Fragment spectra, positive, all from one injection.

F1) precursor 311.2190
Major [>15%] at m/z 270.2786 275.2002 [C18H27O2+ loss of 2 H2O] 95.0855 [C7H11+] 293.2098 [C18H29O3+ loss of H2O] 81.0701 [C6H9+] 165.0185 121.1011 [C9H13+] 311.2196 [C18H31O4+ precursor] 123.0802 [C8H11O+] 107.0853 [C8H11+] 93.0698 [C7H9+] 109.1012 [C8H13+] 109.0649 [C7H9O+] 145.1012 [C11H13+] 149.0963 [C10H13O+] 133.1014 [C10H13+] 173.1324 97.0646 [C6H9O+] 125.0958 [C8H13O+] 119.0857 [C9H11+] 95.0493 [C6H7O+] 147.1165 [C11H15+] 159.1170 [C12H15+] 111.0804 [C7H11O+].
Minor [<15%] at m/z 131.0857 [C10H11+] 79.0545 [C6H7+] 99.0803 [C6H11O+] 275.1669 187.1474 123.1167 [C9H15+] 135.1164 [C10H15+] 153.0912 [C9H13O2+] 135.0802 [C9H11O+] 276.2032 157.1017 [C12H13+] 83.0857 [C6H11+].
Annotation?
Tentative composition C18H31O4+. Estimated probability 0.76. RT 9.4 min.

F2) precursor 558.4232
Major [>15%] at m/z 117.0910 [C6H13O2+] 175.1329 [C9H19O3+].
Minor [<15%] at m/z 233.1749 [C12H25O4+] 115.0754 [C6H11O2+] 447.3466 291.2160 99.0803 541.3942 101.0960 251.1861 448.3488.
Annotation?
[M+NH4]+ of C27H56O10; best candidate, uncertain: PPG (9), CC(O)COC(C)COC(C)COC(C)COC(C)COC(C)COC(C)COC(C)COC(C)CO. Estimated probability 0.67. RT 9.4 min.
Candidates for C27H56O10 [M+NH4]+, with the chance of each: 67% PPG (9), CC(O)COC(C)COC(C)COC(C)COC(C)COC(C)COC(C)COC(C)COC(C)CO; 33% not listed

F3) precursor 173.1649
Major [>15%] at m/z 130.1590 [C8H20N+ loss of HNCO] 173.1648 [C9H21N2O+ precursor] 117.1022 [C5H13N2O+ loss of C4H8].
Minor [<15%] at m/z 149.9403 156.1383 [C9H18NO+ loss of NH3] 150.0142 90.9032 131.9296 100.0756 [C5H10NO+ loss of C4H11N] 122.0192.
Annotation?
[M+H]+ of C9H20N2O; best candidate, uncertain: 1,1-dibutylurea, CCCCN(CCCC)C(N)=O. Class: Organic carbonic acids and derivatives. Estimated probability 0.53. RT 9.4 min.
Candidates for C9H20N2O [M+H]+, with the chance of each: 53% 1,1-dibutylurea, CCCCN(CCCC)C(N)=O; 47% not listed

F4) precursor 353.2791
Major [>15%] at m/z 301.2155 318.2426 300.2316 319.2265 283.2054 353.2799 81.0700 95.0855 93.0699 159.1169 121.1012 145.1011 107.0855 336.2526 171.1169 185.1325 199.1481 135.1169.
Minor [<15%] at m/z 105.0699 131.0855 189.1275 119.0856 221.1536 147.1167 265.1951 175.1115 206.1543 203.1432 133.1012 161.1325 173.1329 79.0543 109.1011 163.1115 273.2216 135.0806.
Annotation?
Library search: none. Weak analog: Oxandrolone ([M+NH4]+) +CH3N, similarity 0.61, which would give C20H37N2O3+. Formula candidates: C20H37N2O3+ 0.81. The first would be C20H36N2O3 as [M+H]+. Under C20H37N2O3+: fragments: 336.2526 C20H34NO3+, 318.2426 C20H32NO2+, 300.2316 C20H30NO+, 273.2216 C19H29O+, 221.1536 C14H21O2+, 206.1543 C13H20NO+, 189.1275 C13H17O+, 185.1325 C14H17+, 175.1115 C12H15O+, 173.1329 C13H17+, 171.1169 C13H15+, 163.1115 C11H15O+, 161.1325 C12H17+, 159.1169 C12H15+, 147.1167 C11H15+, 145.1011 C11H13+, 135.1169 C10H15+, 135.0806 C9H11O+, 133.1012 C10H13+, 131.0855 C10H11+, 121.1012 C9H13+, 119.0856 C9H11+, 109.1011 C8H13+, 107.0855 C8H11+, 105.0699 C8H9+, 95.0855 C7H11+, 93.0699 C7H9+, 81.0700 C6H9+, 79.0543 C6H7+. Neutral losses: NH3 to 336.2526, H2O + NH3 to 318.2426. RT 9.5 min.

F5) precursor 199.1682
Major [>15%] at m/z 163.1482 [C12H19+ loss of 2 H2O] 83.0856 [C6H11+] 107.0855 [C8H11+ loss of C4H12O2] 97.1012 [C7H13+] 81.0701 [C6H9+] 121.1012 [C9H13+ loss of C3H10O2] 95.0855 [C7H11+] 100.0757 93.0699 [C7H9+] 97.0648 [C6H9O+] 181.1588 [C12H21O+ loss of H2O] 111.0805 [C7H11O+ loss of C5H12O] 135.1167 [C10H15+ loss of C2H8O2] 125.0961 [C8H13O+ loss of C4H10O] 109.1012 [C8H13+ loss of C4H10O2].
Minor [<15%] at m/z 79.0544 [C6H7+] 123.1167 [C9H15+ loss of C3H8O2] 139.1120 [C9H15O+ loss of C3H8O] 85.1013 [C6H13+] 85.0649 [C5H9O+] 140.0470 95.0492 [C6H7O+] 83.0494 [C5H7O+] 111.1169 [C8H15+ loss of C4H8O2] 181.1225 115.0755 [C6H11O2+ loss of C6H12] 139.1483 [C10H19+ loss of C2H4O2] 99.0806 [C6H11O+] 153.1277 [C10H17O+ loss of C2H6O] 163.1117 158.1540 157.1013 137.1325 111.0443 125.0605 115.1118.
Annotation?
[M+H]+ of C12H22O2; best candidate, uncertain: 5-Dodecanolide, CCCCCCCC1CCCC(=O)O1. Class: Lactones. Estimated probability 0.69. RT 9.5 min.
Candidates for C12H22O2 [M+H]+, with the chance of each: 69% 5-Dodecanolide, CCCCCCCC1CCCC(=O)O1; 5% gamma-Dodecalactone, CCCCCCCCC1CCC(=O)O1; 5% 7-Hexyloxepan-2-one, CCCCCCC1CCCCC(=O)O1; 21% not listed

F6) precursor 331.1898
Major [>15%] at m/z 203.1066 [C13H15O2+] 331.1898 [C20H27O4+ precursor].
Minor [<15%] at m/z 219.1745 [C15H23O+] 171.0805 [C12H11O+] 145.0648 [C10H9O+] 215.1068 [C14H15O2+] 227.1432 [C16H19O+] 285.1843 [C19H25O2+ loss of CH2O2] 313.1785 [C20H25O3+ loss of H2O] 267.1737 157.0650 157.1012 113.0346 229.1220 271.2825.
Annotation?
Tentatively 15-Hydroxy-7-oxodehydroabietic acid, CC(C)(O)c1ccc2c(c1)C(=O)CC1C(C)(C(=O)O)CCCC21C or a related isomer (C20H26O4, [M+H]+). Estimated probability 0.56. RT 9.6 min.
Candidates for C20H26O4 [M+H]+, with the chance of each: 40% 15-Hydroxy-7-oxodehydroabietic acid, CC(C)(O)c1ccc2c(c1)C(=O)CC1C(C)(C(=O)O)CCCC21C; 60% not listed

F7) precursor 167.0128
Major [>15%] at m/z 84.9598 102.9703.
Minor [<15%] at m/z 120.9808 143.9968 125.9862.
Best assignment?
Reads as inorganic or metal-containing ion. Estimated probability 0.80. RT 9.6 min.

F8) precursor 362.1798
Major [>15%] at m/z 155.0703 [C8H11O3+] 344.3310 149.0597 [C9H9O2+].
Minor [<15%] at m/z 87.0439 [C4H7O2+] 344.2947 259.1163 [C12H19O6+] 109.1012 [C8H13+] 81.0699 [C6H9+] 95.0855 [C7H11+] 173.0813 [C8H13O4+] 344.2588 316.2993 111.0805 344.2252 121.1017 147.1161 119.0853 139.1120 93.0709 309.1469 139.0750 254.0324 107.0861 332.3165 162.8818 302.2817.
Which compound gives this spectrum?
[M+NH4]+ of C16H24O8; best candidate, uncertain: CC1CC(=O)OC(C)CC(=O)OC(C)CC(=O)OC(C)CC(=O)O1. Another ion of the same compound would help confirm this. Estimated probability 0.54. RT 9.6 min.

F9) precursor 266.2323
Major [>15%] at m/z 115.1118 [C7H15O+] 173.1537 [C10H21O2+ loss of C3H11NO2] 249.2058 [C13H29O4+ loss of NH3] 117.0910 [C6H13O2+].
Minor [<15%] at m/z 97.1013 [C7H13+] 248.1667 231.1382 95.0857 [C7H11+] 101.0962 [C6H13O+] 249.1488 151.1118 87.0441 81.0698.
What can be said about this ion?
[M+NH4]+ of C13H28O4; best candidate, uncertain: Tri(propylene glycol) butyl ether, CCCCOCC(C)OCC(C)OCC(C)O. Class: Organooxygen compounds. Estimated probability 0.70. RT 9.6 min.
Candidates for C13H28O4 [M+NH4]+, with the chance of each: 70% Tri(propylene glycol) butyl ether, CCCCOCC(C)OCC(C)OCC(C)O; 8% 3-[3-(3-butoxypropoxy)propoxy]propan-1-ol, CCCCOCCCOCCCOCCCO; 22% not listed

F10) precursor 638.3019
Major [>15%] at m/z 155.0703 [C8H11O3+] 259.1175 [C12H19O6+] 87.0442 [C4H7O2+] 173.0808 [C8H13O4+].
Minor [<15%] at m/z 345.1547 [C16H25O8+] 241.1073 [C12H17O5+] 191.0916 [C8H15O5+] 277.1280 [C12H21O7+] 363.1665 [C16H27O9+] 105.0547 447.3481 449.2018.
What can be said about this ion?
[M+NH4]+ of C28H44O15, probably CC(O)CC(=O)OC(C)CC(=O)OC(C)CC(=O)OC(C)CC(=O)OC(C)CC(=O)OC(C)CC(=O)OC(C)CC(=O)O. Class: Carboxylic acids and derivatives. Estimated probability 0.75. RT 9.7 min.
Candidates for C28H44O15 [M+NH4]+, with the chance of each: 75% CC(O)CC(=O)OC(C)CC(=O)OC(C)CC(=O)OC(C)CC(=O)OC(C)CC(=O)OC(C)CC(=O)OC(C)CC(=O)O; 25% not listed

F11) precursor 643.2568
Major [>15%] at m/z 643.2576 [C28H44NaO15+ precursor] 281.0992 [C12H18NaO6+] 367.1366 195.0629 [C8H12NaO4+].
Minor [<15%] at m/z 385.1470 299.1095 [C12H20NaO7+] 453.1727 213.0739 [C8H14NaO5+] 539.2114 471.1858 557.2179 [C24H38NaO13+ loss of C4H6O2] 86.0965 505.2881 379.4247.
Identity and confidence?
[M+Na]+ of C28H44O15, probably CC(O)CC(=O)OC(C)CC(=O)OC(C)CC(=O)OC(C)CC(=O)OC(C)CC(=O)OC(C)CC(=O)OC(C)CC(=O)O. Class: Carboxylic acids and derivatives. Estimated probability 0.80. RT 9.7 min.
Candidates for C28H44O15 [M+Na]+, with the chance of each: 80% CC(O)CC(=O)OC(C)CC(=O)OC(C)CC(=O)OC(C)CC(=O)OC(C)CC(=O)OC(C)CC(=O)OC(C)CC(=O)O; 20% not listed

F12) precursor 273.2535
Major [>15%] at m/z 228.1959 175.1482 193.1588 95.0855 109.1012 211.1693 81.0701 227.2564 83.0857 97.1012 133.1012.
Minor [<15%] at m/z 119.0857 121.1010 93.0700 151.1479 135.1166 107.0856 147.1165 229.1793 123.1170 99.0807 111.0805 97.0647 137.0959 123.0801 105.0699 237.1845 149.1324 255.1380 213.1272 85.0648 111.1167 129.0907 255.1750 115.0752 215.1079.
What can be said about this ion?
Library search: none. Formula candidates: C15H33N2O2+ 0.10. Neutral losses: C2H7N to 228.1959. By mass alone: 151.1479 C11H19+, 123.1170 C9H15+, 109.1012 C8H13+, 99.0807 C6H11O+, 97.1012 C7H13+, 95.0855 C7H11+, 83.0857 C6H11+, 81.0701 C6H9+. RT 9.8 min.

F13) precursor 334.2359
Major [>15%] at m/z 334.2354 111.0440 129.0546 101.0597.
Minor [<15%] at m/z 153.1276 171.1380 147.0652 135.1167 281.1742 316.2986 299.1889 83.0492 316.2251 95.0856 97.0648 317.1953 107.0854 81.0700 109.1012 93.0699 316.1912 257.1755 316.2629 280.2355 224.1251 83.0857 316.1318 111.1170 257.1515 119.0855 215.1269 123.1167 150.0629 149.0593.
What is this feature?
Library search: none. Formula candidates: C20H32NO3+ 0.67. Under C20H32NO3+: fragment formulas: 171.1380 C10H19O2+, 153.1276 C10H17O+, 135.1167 C10H15+, 129.0546 C6H9O3+, 111.0440 C6H7O2+, 109.1012 C8H13+, 107.0854 C8H11+, 101.0597 C5H9O2+, 97.0648 C6H9O+, 95.0856 C7H11+, 93.0699 C7H9+, 83.0492 C5H7O+, 81.0700 C6H9+. Neutral losses: H2O to 316.2251. RT 9.8 min.

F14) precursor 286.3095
Major [>15%] at m/z 268.2995 [C18H38N+ loss of H2O] 286.3095 [C18H40NO+ precursor] 269.1746 251.1641.
Minor [<15%] at m/z 251.2004 123.1168 [C9H15+] 97.1023 95.0866 83.0867 125.0961 101.0608 147.1167 127.0752 268.2266 81.0711 109.1012 205.1953 233.1530 107.0855 111.1168 121.1012 236.1101 149.1326 209.1530 215.1797 99.0815 135.1164 269.2335 129.0557 173.1334 191.1436.
What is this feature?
Probably SPB 18:0;O, C18H39NO, as [M+H]+. Estimated probability 0.79. RT 9.8 min.

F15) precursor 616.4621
Major [>15%] at m/z 257.2108 [C15H29O3+] 117.0909 [C6H13O2+] 175.1329 [C9H19O3+] 275.2213 [C15H31O4+] 183.1743 [C12H23O+].
Minor [<15%] at m/z 233.1744 [C12H25O4+] 85.0285 [C4H5O2+] 95.0855 [C7H11+] 447.3466 145.0496 [C6H9O4+] 91.0390 [C3H7O3+] 115.0752 [C6H11O2+] 109.1011 [C8H13+] 127.0388 [C6H7O3+] 163.0600 [C6H11O5+] 97.0284 [C5H5O2+] 85.1013 [C6H13+] 99.0805 [C6H11O+] 81.0700 [C6H9+] 291.2151 [C15H31O5+] 201.1847 83.0857 101.0961 165.1637 97.0648.
Which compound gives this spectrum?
[M+NH4]+ of C30H62O11; probably PPG (10), CC(O)COC(C)COC(C)COC(C)COC(C)COC(C)COC(C)COC(C)COC(C)COC(C)CO or a near isomer. Class: Organooxygen compounds. This scan alone may not settle the call. Estimated probability 0.86. RT 9.8 min.
Candidates for C30H62O11 [M+NH4]+, with the chance of each: 43% PPG (10), CC(O)COC(C)COC(C)COC(C)COC(C)COC(C)COC(C)COC(C)COC(C)COC(C)CO; 9% CC(O)COC(C)COC(C)COC(C)COC(C)COCC(C)OCC(C)OCC(C)OCC(C)OCC(C)O; 48% not listed

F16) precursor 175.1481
Major [>15%] at m/z 175.1482 [C13H19+ precursor] 151.9396 119.0855 [C9H11+ loss of C4H8] 133.1011 [C10H13+ loss of C3H6] 105.0699 [C8H9+ loss of C5H10] 147.1169 [C11H15+ loss of C2H4] 91.0542 [C7H7+ loss of C6H12] 133.9298.
Minor [<15%] at m/z 81.0701 [C6H9+ loss of C7H10] 93.0700 [C7H9+ loss of C6H10] 95.0855 [C7H11+ loss of C6H8] 107.0854 [C8H11+ loss of C5H8] 131.0853 [C10H11+ loss of C3H8] 92.9039 169.9505 147.0803 141.0487 92.8997 79.0544 [C6H7+ loss of C7H12] 87.0440 134.0123 151.9784 116.9722 109.1011 [C8H13+ loss of C5H6] 92.9495 133.9684 146.0871 129.0702 157.1012 133.0650 121.1012 116.0019 137.0822 97.9919 157.0643 134.0706.
Identity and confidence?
Ion formula C13H19+; adduct and structure open. May be an in-source fragment. Estimated probability 1.00. RT 9.8 min.
